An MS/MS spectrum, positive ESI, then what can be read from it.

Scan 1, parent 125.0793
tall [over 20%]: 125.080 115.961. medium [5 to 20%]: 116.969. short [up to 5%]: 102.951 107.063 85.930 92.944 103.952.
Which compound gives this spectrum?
Likely inorganic or metal-containing ion. (p = 0.80). Observed at 7.5 min.

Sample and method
Organism or sample type: Homo sapiens
Mass spectrometer: maXis
Study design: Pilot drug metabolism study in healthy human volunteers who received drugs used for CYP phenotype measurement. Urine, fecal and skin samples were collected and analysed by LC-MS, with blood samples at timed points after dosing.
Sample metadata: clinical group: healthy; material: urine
Project: DrugMetabolism
